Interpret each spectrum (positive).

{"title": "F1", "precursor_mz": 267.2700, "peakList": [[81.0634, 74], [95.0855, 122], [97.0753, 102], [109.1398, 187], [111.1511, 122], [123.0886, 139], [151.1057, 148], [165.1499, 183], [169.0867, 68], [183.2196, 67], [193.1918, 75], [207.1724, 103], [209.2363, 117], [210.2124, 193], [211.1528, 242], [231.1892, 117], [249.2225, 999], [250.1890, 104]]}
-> By mass alone: 95.0855 C7H11+. It comes off at 24.9 min.

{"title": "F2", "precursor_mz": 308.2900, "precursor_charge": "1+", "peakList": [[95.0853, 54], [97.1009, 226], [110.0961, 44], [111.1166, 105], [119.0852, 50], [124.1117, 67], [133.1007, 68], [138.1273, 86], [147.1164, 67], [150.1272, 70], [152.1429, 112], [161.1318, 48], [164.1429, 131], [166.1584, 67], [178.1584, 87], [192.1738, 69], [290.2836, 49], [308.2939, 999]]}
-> By mass alone: 97.1009 C7H13+, 95.0853 C7H11+. It comes off at 25.5 min.

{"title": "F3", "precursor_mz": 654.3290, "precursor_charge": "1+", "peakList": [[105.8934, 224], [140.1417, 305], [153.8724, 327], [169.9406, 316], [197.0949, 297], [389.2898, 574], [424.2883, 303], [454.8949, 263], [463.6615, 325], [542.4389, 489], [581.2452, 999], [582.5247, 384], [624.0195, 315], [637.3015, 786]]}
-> Neutral losses: NH3 to 637.3015. Formula candidates: C42H44N3O4+, score 0.40. It comes off at 25.0 min.

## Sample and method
Species: Homo sapiens
Instrument: LTQ Orbitrap Velos
Preparation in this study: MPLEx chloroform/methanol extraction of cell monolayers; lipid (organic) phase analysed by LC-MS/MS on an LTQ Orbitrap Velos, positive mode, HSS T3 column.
Run details: treatment: mock infection; time: 36 h; method: lipidomics LC-MS/MS positive mode, HSS T3 column, LTQ Orbitrap Velos; material: primary human airway epithelial cells
Dataset: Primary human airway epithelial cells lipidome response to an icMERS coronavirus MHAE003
